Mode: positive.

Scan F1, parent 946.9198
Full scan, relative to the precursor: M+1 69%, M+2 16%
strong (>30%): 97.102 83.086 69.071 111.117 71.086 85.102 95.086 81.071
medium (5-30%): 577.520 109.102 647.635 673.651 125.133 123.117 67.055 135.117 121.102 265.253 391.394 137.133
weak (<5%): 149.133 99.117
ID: Best ion formula, uncertain: C61H120NO5+. Observed at 25.7 min. Collision energy 27.5.
Annotated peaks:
673.651 = C45H85O3+
647.635 = C43H83O3+
577.520 = C37H69O4+
391.394 = C27H51O+
265.253 = C18H33O+
125.133 = C9H17+
111.117 = C8H15+
109.102 = C8H13+
99.117 = C7H15+
97.102 = C7H13+
95.086 = C7H11+
85.102 = C6H13+
83.086 = C6H11+
81.071 = C6H9+
71.086 = C5H11+
69.071 = C5H9+
67.055 = C5H7+

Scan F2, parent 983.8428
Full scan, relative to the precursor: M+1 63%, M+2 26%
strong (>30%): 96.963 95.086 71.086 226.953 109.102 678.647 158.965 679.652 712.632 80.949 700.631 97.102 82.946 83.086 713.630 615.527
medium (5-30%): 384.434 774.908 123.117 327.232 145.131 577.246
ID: Composition C61H116KO6+; not identified further. Another ion of the same compound would help confirm this. Observed at 25.7 min. Collision energy 27.5.

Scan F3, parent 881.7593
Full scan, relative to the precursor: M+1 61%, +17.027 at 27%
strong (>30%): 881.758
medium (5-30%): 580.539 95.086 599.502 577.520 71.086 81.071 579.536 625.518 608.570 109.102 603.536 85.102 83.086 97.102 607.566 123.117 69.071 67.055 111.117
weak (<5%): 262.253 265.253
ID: Best ion formula, uncertain: C55H102NaO6+. Class: Glycerolipids. Confidence 0.73. Observed at 25.8 min. Collision energy 27.5.
Annotated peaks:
881.758 = precursor
625.518 = C39H70NaO4+
607.566 = C37H76NaO4+
599.502 = C37H68NaO4+
111.117 = C8H15+
109.102 = C8H13+
97.102 = C7H13+
95.086 = C7H11+
85.102 = C6H13+
83.086 = C6H11+
81.071 = C6H9+
71.086 = C5H11+
69.071 = C5H9+
67.055 = C5H7+

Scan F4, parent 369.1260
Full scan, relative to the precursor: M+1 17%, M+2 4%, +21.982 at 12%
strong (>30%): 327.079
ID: [M+H]+ of C21H21O4P; best candidate, uncertain: 2-Isopropylphenyl diphenyl phosphate, CC(C)c1ccccc1OP(=O)(Oc1ccccc1)Oc1ccccc1. Class: Organic phosphoric acids and derivatives. Confidence 0.56. Observed at 25.6 min. Collision energy 27.5.
Annotated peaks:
327.079 = C18H16O4P+
Chance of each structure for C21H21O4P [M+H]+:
2-Isopropylphenyl diphenyl phosphate, CC(C)c1ccccc1OP(=O)(Oc1ccccc1)Oc1ccccc1: 56%
diphenyl (4-propan-2-ylphenyl) phosphate, CC(C)c1ccc(OP(=O)(Oc2ccccc2)Oc2ccccc2)cc1: 16%
none of these: 28%

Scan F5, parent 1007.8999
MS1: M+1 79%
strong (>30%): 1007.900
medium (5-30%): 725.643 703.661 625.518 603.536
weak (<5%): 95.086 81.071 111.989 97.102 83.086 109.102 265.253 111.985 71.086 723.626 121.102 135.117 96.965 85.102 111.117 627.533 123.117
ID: Best ion formula, uncertain: C64H120NaO6+. Observed at 25.7 min. Collision energy 27.5.
Annotated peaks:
1007.900 = precursor
725.643 = C46H86NaO4+
625.518 = C39H70NaO4+
265.253 = C18H33O+
111.117 = C8H15+
109.102 = C8H13+
97.102 = C7H13+
95.086 = C7H11+
85.102 = C6H13+
83.086 = C6H11+
81.071 = C6H9+
71.086 = C5H11+

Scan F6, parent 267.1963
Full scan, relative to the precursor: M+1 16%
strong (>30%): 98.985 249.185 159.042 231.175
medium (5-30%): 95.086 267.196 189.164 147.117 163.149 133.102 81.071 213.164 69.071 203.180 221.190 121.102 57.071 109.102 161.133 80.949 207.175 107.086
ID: Composition C16H27O3+; not identified further. Confidence 0.96. Observed at 25.7 min. Collision energy 27.5.
Annotated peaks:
267.196 = precursor
249.185 = C16H25O2+
231.175 = C16H23O+
221.190 = C15H25O+
213.164 = C16H21+
207.175 = C14H23O+
203.180 = C15H23+
189.164 = C14H21+
163.149 = C12H19+
161.133 = C12H17+
147.117 = C11H15+
133.102 = C10H13+
109.102 = C8H13+
107.086 = C8H11+
95.086 = C7H11+
81.071 = C6H9+
69.071 = C5H9+
57.071 = C4H9+

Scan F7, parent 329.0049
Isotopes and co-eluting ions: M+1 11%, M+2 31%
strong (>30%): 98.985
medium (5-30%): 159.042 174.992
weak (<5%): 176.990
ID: Best ion formula, uncertain: C9H19Cl3O4P+. Class: Organic phosphoric acids and derivatives. The selected precursor is its M+2 isotope peak. Confidence 0.80. Observed at 25.6 min. Collision energy 27.5.

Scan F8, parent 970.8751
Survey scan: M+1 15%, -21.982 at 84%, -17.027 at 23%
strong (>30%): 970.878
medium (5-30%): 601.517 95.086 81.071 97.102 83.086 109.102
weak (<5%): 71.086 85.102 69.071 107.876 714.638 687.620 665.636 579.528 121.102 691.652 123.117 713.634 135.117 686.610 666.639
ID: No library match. No formula scored well. Low-mass fragments fit 109.102 C8H13+, 97.102 C7H13+, 95.086 C7H11+, 85.102 C6H13+, 83.086 C6H11+, 81.071 C6H9+, 71.086 C5H11+, 69.071 C5H9+. Observed at 25.6 min. Collision energy 27.5.

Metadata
Organism: Homo sapiens
MS platform: Thermo Q Exactive Orbitrap
Clinical group: healthy
Extract: hexane phase (neutral lipids)
Material: adipose tissue
Run details: extraction phase: HEX; chromatography: Reversed phase; Thermo Accucore C18 (150 x 2.1mm,2.6um); sample source: Abdominal WAT
Title: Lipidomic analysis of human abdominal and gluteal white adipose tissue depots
